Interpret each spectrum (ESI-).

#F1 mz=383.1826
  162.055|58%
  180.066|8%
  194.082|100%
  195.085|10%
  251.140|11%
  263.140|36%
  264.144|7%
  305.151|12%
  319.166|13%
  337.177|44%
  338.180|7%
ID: Precursor loses CH2O2 to 337.177, CH2O2 + H2O to 319.166, C5H8O4 to 251.140. Energy setting: 28.

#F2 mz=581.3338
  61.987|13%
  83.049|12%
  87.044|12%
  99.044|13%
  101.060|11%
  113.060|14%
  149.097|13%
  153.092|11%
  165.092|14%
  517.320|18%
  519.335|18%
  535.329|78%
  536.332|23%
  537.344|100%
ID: Precursor loses CO2 to 537.344, CH2O2 to 535.329. Fragments with one fitting formula: 149.097 C10H13O-. Ranked ion formulas (unconfirmed): C32H45N4O6- 0.48. Energy setting: 28.

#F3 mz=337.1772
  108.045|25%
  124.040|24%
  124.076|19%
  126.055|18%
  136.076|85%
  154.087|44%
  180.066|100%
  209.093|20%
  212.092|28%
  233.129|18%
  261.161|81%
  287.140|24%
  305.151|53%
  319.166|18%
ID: Precursor loses H2O to 319.166, CH4O to 305.151. Energy setting: 28.

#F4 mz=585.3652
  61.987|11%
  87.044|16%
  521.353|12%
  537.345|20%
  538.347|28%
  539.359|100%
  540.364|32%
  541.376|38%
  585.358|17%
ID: Precursor loses CO2 to 541.376, CH2O2 to 539.359. Energy setting: 28.

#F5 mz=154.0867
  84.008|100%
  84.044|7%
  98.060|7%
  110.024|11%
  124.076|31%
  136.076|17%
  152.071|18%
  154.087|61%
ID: Precursor loses H2O to 136.076, CH2O to 124.076. Energy setting: 28.

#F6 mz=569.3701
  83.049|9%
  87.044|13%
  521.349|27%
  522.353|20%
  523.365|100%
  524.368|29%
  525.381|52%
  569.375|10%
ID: Precursor loses CO2 to 525.381, CH2O2 to 523.365. Energy setting: 28.

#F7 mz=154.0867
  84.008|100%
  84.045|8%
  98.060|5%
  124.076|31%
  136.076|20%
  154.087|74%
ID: Precursor loses H2O to 136.076, CH2O to 124.076. Energy setting: 28.

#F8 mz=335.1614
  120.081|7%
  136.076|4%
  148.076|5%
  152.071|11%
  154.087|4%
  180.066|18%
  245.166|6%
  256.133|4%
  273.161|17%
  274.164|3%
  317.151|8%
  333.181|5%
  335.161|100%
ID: Precursor loses H2O to 317.151. Fragments with one fitting formula: 148.076 C9H10NO-. Energy setting: 28.

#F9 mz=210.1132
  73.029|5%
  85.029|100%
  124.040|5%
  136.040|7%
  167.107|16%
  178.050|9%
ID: Precursor loses HNCO to 167.107. Fragment formulas: 167.107 C10H15O2-, 136.040 C7H6NO2-, 85.029 C4H5O2-, 73.029 C3H5O2-. C11H16NO3-; most likely C11H17NO3 as [M-H]-. No structure assigned. Energy setting: 28.

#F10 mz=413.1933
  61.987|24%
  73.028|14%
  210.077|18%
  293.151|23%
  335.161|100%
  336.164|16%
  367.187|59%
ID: Precursor loses CH2O2 to 367.187. Ranked ion formulas (unconfirmed): C19H29N2O8- 0.35. Energy setting: 28.

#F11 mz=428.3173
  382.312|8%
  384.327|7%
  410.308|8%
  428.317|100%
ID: Precursor loses H2O to 410.308, CO2 to 384.327, CH2O2 to 382.312. Assigned ions: 384.327 C26H42NO-, 382.312 C26H40NO-. Ion formula C27H42NO3-; adduct and structure open. Energy setting: 28.

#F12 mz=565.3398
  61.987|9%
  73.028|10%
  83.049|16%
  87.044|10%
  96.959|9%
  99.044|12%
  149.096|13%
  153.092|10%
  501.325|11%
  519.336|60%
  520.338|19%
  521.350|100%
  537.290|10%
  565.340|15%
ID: Precursor loses CO2 to 521.350, CH2O2 to 519.336, CH2O2 + H2O to 501.325. Energy setting: 28.

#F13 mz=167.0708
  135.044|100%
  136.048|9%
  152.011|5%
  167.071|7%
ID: Precursor loses CH4O to 135.044. C9H11O3-; most likely C9H12O3 as [M-H]-. No structure assigned. Energy setting: 28.

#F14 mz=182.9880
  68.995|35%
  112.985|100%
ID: Likely inorganic or metal-containing ion. This scan alone may not settle the call. Energy setting: 28.

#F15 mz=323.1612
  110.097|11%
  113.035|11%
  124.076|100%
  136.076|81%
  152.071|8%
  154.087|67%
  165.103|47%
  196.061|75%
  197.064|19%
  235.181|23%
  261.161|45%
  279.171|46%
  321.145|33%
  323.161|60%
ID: Precursor loses CO2 to 279.171. Assigned ions: 196.061 C9H10NO4-, 154.087 C8H12NO2-, 136.076 C8H10NO-, 124.076 C7H10NO-. Best ion formula, uncertain: C16H23N2O5-. Energy setting: 28.

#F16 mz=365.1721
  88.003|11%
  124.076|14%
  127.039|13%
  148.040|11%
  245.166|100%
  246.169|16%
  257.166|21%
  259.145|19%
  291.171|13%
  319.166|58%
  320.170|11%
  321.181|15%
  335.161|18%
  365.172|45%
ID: Precursor loses CO2 to 321.181, CH2O2 to 319.166, C2H2O3 to 291.171. Ranked ion formulas (unconfirmed): C18H25N2O6- 0.39. Energy setting: 28.

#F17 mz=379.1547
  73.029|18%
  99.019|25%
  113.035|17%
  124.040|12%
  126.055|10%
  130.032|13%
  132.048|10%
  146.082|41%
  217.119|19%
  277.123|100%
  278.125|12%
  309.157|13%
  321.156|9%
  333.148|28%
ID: Best ion formula, uncertain: C15H27N2O7S-. Another ion of the same compound would help confirm this. Energy setting: 28.

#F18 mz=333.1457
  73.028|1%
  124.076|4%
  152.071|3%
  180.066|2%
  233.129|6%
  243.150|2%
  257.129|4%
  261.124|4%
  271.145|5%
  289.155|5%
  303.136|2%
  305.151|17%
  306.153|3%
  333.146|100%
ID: Precursor loses CO to 305.151, CO2 to 289.155. Ranked ion formulas (unconfirmed): C17H21N2O5- 0.63. If C17H21N2O5-: fragments: 305.151 C16H21N2O4-, 289.155 C16H21N2O3-, 271.145 C16H19N2O2-, 233.129 C13H17N2O2-. Energy setting: 28.

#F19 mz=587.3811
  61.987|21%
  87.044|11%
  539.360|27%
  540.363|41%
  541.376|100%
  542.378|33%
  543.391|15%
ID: Precursor loses CO2 to 543.391, CH2O2 to 541.376. Energy setting: 28.

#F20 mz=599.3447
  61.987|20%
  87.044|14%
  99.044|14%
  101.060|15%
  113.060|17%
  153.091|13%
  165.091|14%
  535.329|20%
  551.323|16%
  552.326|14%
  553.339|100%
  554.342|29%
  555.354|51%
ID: Precursor loses CO2 to 555.354, CH2O2 to 553.339, CH2O2 + H2O to 535.329. Energy setting: 28.

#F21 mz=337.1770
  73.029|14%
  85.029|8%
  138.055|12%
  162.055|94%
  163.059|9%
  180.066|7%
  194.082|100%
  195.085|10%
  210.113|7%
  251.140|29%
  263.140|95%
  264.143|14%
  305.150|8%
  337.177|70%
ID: Best ion formula, uncertain: C17H25N2O5-. Another ion of the same compound would help confirm this. Energy setting: 28.

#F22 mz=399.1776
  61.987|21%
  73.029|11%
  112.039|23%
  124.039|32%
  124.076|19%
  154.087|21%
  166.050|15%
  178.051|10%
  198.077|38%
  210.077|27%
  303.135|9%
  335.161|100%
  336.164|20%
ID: Precursor loses CH2O2 + H2O to 335.161. Fragments with one fitting formula: 166.050 C8H8NO3-. Energy setting: 28.

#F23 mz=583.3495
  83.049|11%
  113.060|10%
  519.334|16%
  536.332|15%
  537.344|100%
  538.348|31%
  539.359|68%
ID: Precursor loses CO2 to 539.359, CH2O2 to 537.344, CH2O2 + H2O to 519.334. Energy setting: 28.

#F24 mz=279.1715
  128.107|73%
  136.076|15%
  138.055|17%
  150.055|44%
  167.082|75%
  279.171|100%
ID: Main product ions: 167.082 C8H11N2O2-, 150.055 C8H8NO2-, 138.055 C7H8NO2-, 136.076 C8H10NO-, 128.107 C7H14NO-. Best ion formula, uncertain: C15H23N2O3-. Energy setting: 28.

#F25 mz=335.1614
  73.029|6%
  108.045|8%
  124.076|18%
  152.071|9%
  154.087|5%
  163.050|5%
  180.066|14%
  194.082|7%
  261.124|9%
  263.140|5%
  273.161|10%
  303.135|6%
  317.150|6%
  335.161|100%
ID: Precursor loses H2O to 317.150, CH4O to 303.135. Energy setting: 28.

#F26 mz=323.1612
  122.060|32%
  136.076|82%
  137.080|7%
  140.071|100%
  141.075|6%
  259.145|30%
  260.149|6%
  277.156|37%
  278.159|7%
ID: Precursor loses CH2O2 to 277.156, CH2O2 + H2O to 259.145. Energy setting: 28.

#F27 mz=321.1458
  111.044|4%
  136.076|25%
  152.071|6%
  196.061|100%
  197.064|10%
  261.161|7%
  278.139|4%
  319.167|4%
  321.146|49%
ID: Ranked ion formulas (unconfirmed): C16H21N2O5- 0.15. Energy setting: 28.

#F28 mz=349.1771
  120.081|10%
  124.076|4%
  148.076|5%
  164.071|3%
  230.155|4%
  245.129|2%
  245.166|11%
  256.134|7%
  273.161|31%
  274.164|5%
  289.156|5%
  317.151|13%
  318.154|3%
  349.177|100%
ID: Precursor loses CH4O to 317.151, C2H4O2 to 289.156. Ranked ion formulas (unconfirmed): C18H25N2O5- 0.10. Energy setting: 28.

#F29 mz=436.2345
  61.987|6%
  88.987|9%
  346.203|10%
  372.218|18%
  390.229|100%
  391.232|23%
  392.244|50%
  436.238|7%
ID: Precursor loses CO2 to 392.244, CH2O2 to 390.229, CH2O2 + H2O to 372.218. Ranked ion formulas (unconfirmed): C23H34NO7- 0.46. Energy setting: 28.
